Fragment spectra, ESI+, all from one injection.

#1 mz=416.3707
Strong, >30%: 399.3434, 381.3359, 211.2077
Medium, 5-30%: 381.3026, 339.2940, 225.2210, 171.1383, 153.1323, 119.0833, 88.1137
Precursor loses NH3 to 399.3434, H2O + NH3 to 381.3359. Low-mass fragments fit 171.1383 C10H19O2+. Formula: undetermined. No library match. RT 3.4 min.

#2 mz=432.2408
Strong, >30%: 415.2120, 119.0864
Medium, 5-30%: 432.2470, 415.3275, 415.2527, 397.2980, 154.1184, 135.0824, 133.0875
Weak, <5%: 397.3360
Low-mass fragments fit 119.0864 C9H11+. Tentative formulas, best first: C21H38NO6S+ (score 0.23, explains 47%). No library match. RT 3.5 min.

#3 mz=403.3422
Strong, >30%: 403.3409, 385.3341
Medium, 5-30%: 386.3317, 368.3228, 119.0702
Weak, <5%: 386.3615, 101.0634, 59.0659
Ion formula C23H47O5+; adduct and structure open. A better scan would help confirm this. RT 3.5 min.

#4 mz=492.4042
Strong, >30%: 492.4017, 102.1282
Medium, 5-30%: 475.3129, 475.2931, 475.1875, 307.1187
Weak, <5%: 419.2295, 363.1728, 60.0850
Ion formula probably C30H54NO4+. A better scan would help confirm this. RT 3.5 min.

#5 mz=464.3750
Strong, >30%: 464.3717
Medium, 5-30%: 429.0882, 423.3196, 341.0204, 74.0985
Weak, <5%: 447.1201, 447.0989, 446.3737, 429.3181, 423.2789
Ion formula probably C28H50NO4+. A better scan would help confirm this. RT 3.5 min.

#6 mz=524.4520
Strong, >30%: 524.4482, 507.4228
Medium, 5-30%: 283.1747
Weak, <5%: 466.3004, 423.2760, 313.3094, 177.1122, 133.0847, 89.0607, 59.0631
C28H62NO7+; most likely C28H58O7 as [M+NH4]+. No structure assigned. A better scan would help confirm this. RT 3.5 min.
Assigned peaks: 283.1747 C12H27O7+; 507.4228 C28H59O7+ loss of NH3; 524.4482 precursor
Structure candidates for C28H58O7 [M+NH4]+, most likely first: CCCCCCCCCCCCCCCCOCCOCCOCCOCCOCCOCCO, p=44%; something else, p=56%

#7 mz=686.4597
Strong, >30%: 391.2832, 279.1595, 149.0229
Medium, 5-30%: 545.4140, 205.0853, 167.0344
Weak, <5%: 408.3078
Ion formula probably C40H64NO8+. Another ion of the same compound would help confirm this. RT 3.6 min.
Assigned peaks: 149.0229 C8H5O3+; 167.0344 C8H7O4+; 205.0853 C12H13O3+; 279.1595 C16H23O4+; 391.2832 C24H39O4+

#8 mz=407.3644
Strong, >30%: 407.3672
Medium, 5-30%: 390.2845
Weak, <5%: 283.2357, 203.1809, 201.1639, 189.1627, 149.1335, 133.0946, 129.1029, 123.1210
Low-mass fragments fit 129.1029 C6H13N2O+. Formula: undetermined. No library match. RT 3.6 min.

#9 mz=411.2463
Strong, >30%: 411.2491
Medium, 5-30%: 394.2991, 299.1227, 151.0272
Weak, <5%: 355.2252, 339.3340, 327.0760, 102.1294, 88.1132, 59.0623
Ion formula probably C24H36NaO4+. Another ion of the same compound would help confirm this. RT 3.6 min.

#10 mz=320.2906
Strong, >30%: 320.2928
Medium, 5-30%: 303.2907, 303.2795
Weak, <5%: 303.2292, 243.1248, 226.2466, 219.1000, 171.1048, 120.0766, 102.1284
Low-mass fragments fit 102.1284 C6H16N+. Formula: undetermined. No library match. RT 3.6 min.

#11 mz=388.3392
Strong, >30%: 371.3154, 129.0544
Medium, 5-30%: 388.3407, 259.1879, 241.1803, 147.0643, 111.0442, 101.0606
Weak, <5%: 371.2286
[M+NH4]+ of C22H42O4, probably Di(2-ethylhexyl) adipate, CCCCC(CC)COC(=O)CCCCC(=O)OCC(CC)CCCC. RT 3.7 min.
Assigned peaks: 101.0606 C5H9O2+; 111.0442 C6H7O2+; 129.0544 C6H9O3+; 147.0643 C6H11O4+; 371.3154 C22H43O4+ loss of NH3; 388.3407 precursor
Structure candidates for C22H42O4 [M+NH4]+, most likely first: Di(2-ethylhexyl) adipate, CCCCC(CC)COC(=O)CCCCC(=O)OCC(CC)CCCC, p=85%; Dioctyl adipate, CCCCCCCCOC(=O)CCCCC(=O)OCCCCCCCC, p=7%; something else, p=8%

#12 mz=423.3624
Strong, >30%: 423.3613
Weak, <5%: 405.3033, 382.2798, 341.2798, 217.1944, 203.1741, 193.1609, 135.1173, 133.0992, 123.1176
Ion formula probably C30H47O+. RT 3.7 min.

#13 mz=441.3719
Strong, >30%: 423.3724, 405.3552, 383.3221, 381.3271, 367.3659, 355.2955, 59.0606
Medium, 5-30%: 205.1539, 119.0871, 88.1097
Low-mass fragments fit 59.0606 C2H7N2+. Formula: undetermined. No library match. RT 3.7 min.

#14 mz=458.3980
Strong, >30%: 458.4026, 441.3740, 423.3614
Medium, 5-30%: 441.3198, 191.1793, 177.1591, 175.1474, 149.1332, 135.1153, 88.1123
Precursor loses NH3 to 441.3740, H2O + NH3 to 423.3614. Tentative formulas, best first: C30H52NO2+ (score 0.88, explains 53%). Under C30H52NO2+: fragment formulas: 441.3740 C30H49O2+, 423.3614 C30H47O+, 191.1793 C14H23+, 175.1474 C13H19+, 149.1332 C11H17+, 88.1123 C5H14N+. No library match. RT 3.8 min.

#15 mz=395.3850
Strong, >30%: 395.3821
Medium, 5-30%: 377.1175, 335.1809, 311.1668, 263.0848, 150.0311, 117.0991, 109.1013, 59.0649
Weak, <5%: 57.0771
Low-mass fragments fit 109.1013 C8H13+. Formula: undetermined. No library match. RT 3.8 min.

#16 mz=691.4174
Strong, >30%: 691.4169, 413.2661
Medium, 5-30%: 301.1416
Ion formula probably C40H60NaO8+. A better scan would help confirm this. RT 3.8 min.

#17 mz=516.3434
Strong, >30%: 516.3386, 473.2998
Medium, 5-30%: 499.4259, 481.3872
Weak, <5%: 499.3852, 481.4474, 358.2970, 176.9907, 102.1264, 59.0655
A weak lead: LPE O-20:1, C25H52NO6P, [M+Na]+. A better scan would help confirm this. RT 3.8 min.
Assigned peaks: 473.2998 C23H47NaO6P+ loss of C2H5N; 516.3386 precursor

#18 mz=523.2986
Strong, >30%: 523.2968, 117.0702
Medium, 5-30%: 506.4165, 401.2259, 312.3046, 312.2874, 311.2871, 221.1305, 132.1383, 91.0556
Low-mass fragments fit 132.1383 C7H18NO+, 117.0702 C9H9+. Formula: undetermined. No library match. RT 3.8 min.

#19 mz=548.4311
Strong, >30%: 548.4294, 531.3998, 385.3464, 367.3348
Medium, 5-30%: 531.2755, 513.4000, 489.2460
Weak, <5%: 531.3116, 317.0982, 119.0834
Ion formula probably C33H58NO5+. RT 3.8 min.
Assigned peaks: 367.3348 C27H43+ loss of C6H15NO5; 385.3464 C27H45O+ loss of C6H13NO4; 548.4294 precursor

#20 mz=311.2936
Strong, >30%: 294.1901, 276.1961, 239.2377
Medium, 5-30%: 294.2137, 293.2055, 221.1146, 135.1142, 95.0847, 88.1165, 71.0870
C20H39O2+; most likely C20H38O2 as [M+H]+. No structure assigned. RT 3.9 min.

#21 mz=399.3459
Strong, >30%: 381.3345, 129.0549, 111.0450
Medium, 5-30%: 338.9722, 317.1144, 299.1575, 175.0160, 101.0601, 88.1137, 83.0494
Precursor loses H2O to 381.3345. Tentative formulas, best first: C24H47O4+ (score 0.96, explains 52%). Top candidate: [M+H]+ of C24H46O4. Under C24H47O4+: fragment formulas: 381.3345 C24H45O3+, 129.0549 C6H9O3+, 111.0450 C6H7O2+, 101.0601 C5H9O2+, 83.0494 C5H7O+. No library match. RT 4.0 min.

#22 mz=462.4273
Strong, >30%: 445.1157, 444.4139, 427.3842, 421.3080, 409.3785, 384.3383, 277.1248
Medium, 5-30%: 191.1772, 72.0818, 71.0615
Formula: undetermined. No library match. RT 4.0 min.

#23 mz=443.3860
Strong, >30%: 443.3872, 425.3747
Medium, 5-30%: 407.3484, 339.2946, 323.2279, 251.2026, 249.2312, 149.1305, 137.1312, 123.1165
Ion formula C30H51O2+; adduct and structure open. RT 4.0 min.

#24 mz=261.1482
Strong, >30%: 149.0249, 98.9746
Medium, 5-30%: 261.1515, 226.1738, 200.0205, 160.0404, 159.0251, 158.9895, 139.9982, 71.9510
Ion formula probably C16H21O3+. A better scan would help confirm this. Some main peaks are unassigned, so the spectrum may be mixed. RT 4.0 min.

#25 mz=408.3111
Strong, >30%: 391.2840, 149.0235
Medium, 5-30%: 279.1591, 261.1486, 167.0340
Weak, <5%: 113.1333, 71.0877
C24H42NO4+; most likely C24H38O4 as [M+NH4]+. No structure assigned. RT 4.0 min.
Assigned peaks: 113.1333 C8H17+; 149.0235 C8H5O3+; 167.0340 C8H7O4+; 279.1591 C16H23O4+ loss of C8H19N; 391.2840 C24H39O4+ loss of NH3
Structure candidates for C24H38O4 [M+NH4]+, most likely first: Bis(2-ethylhexyl) terephthalate, CCCCC(CC)COC(=O)c1ccc(C(=O)OCC(CC)CCCC)cc1, p=30%; bis(2-ethylhexyl) benzene-1,3-dicarboxylate, CCCCC(CC)COC(=O)c1cccc(C(=O)OCC(CC)CCCC)c1, p=9%; dioctyl benzene-1,4-dicarboxylate, CCCCCCCCOC(=O)c1ccc(C(=O)OCCCCCCCC)cc1, p=6%; bis(6-methylheptyl) benzene-1,3-dicarboxylate, CC(C)CCCCCOC(=O)c1cccc(C(=O)OCCCCCC(C)C)c1, p=4%; dioctyl benzene-1,3-dicarboxylate, CCCCCCCCOC(=O)c1cccc(C(=O)OCCCCCCCC)c1, p=4%; something else, p=47%

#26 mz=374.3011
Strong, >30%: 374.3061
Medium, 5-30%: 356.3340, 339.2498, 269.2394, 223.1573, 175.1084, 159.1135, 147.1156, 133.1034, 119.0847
Low-mass fragments fit 119.0847 C9H11+. Formula: undetermined. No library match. RT 4.3 min.

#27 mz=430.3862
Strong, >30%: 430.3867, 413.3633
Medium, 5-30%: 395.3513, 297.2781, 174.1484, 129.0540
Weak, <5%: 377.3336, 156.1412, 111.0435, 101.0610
Ion formula probably C25H52NO4+. A better scan would help confirm this. RT 4.3 min.
Assigned peaks: 111.0435 C6H7O2+; 129.0540 C6H9O3+; 174.1484 C9H20NO2+; 297.2781 C19H37O2+ loss of C6H15NO2; 395.3513 C25H47O3+ loss of H2O + NH3; 413.3633 C25H49O4+ loss of NH3; 430.3867 precursor

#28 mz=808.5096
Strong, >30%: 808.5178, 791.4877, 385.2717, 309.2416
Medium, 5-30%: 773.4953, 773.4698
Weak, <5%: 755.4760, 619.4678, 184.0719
Ion formula probably C44H75NO10P+. RT 4.3 min.
Assigned peaks: 309.2416 C19H33O3+; 773.4698 C44H70O9P+ loss of H2O + NH3; 791.4877 C44H72O10P+ loss of NH3; 808.5178 precursor

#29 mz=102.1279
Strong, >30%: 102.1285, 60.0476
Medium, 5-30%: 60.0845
Ion formula probably C6H16N+. RT 4.3 min.

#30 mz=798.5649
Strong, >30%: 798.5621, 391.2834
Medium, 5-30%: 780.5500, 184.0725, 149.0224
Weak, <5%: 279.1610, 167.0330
Likely the lipid PC 36:4;O (C44H80NO9P, [M+H]+). RT 4.4 min.
Assigned peaks: 149.0224 C8H5O3+; 167.0330 C8H7O4+; 184.0725 C5H15NO4P+; 391.2834 C24H39O4+; 780.5500 C44H79NO8P+ loss of H2O; 798.5621 precursor

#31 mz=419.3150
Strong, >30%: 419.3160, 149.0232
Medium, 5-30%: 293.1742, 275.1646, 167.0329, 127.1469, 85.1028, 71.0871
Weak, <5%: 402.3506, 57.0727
C26H43O4+; most likely C26H42O4 as [M+H]+. No structure assigned. A better scan would help confirm this. RT 4.4 min.
Assigned peaks: 149.0232 C8H5O3+; 167.0329 C8H7O4+; 275.1646 C17H23O3+ loss of C9H20O; 293.1742 C17H25O4+ loss of C9H18; 419.3160 precursor
Structure candidates for C26H42O4 [M+H]+, most likely first: Diisononyl phthalate, CC(C)CCCCCCOC(=O)c1ccccc1C(=O)OCCCCCCC(C)C, p=30%; Bis(3,5,5-trimethylhexyl) phthalate, CC(CCOC(=O)c1ccccc1C(=O)OCCC(C)CC(C)(C)C)CC(C)(C)C, p=9%; something else, p=61%

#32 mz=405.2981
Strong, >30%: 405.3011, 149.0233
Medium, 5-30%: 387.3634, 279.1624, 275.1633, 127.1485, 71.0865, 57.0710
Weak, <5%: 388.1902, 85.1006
Ion formula probably C25H41O4+. A better scan would help confirm this. RT 4.4 min.
Assigned peaks: 71.0865 C5H11+; 85.1006 C6H13+; 127.1485 C9H19+; 149.0233 C8H5O3+; 275.1633 C17H23O3+ loss of C8H18O; 405.3011 precursor

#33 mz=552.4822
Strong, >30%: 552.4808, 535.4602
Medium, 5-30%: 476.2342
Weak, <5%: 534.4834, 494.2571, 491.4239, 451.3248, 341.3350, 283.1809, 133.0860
Ion formula probably C30H66NO7+. RT 4.5 min.

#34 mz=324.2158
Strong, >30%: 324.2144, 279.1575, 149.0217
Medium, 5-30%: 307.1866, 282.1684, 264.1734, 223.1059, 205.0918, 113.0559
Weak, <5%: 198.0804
Ion formula probably C18H30NO4+. A better scan would help confirm this. RT 4.5 min.
Assigned peaks: 279.1575 C16H23O4+ loss of C2H7N; 282.1684 C15H24NO4+ loss of C3H6; 324.2144 precursor
Structure candidates for C18H26O4 [M+NH4]+, most likely first: Dipentyl phthalate, CCCCCOC(=O)c1ccccc1C(=O)OCCCCC, p=7%; 1-O-butyl 4-O-hexyl benzene-1,4-dicarboxylate, CCCCCCOC(=O)c1ccc(C(=O)OCCCC)cc1, p=4%; something else, p=89%

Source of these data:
Source: Homo sapiens
Strain: HuH-7_Lok
Treatment: BSA-oleic acid
Genotype: empty vector
Dose: 200 uM
Method: positive mode QTOF
Material: cells
Medium: delipidated serum DMEM
Time: 24 hours
Title: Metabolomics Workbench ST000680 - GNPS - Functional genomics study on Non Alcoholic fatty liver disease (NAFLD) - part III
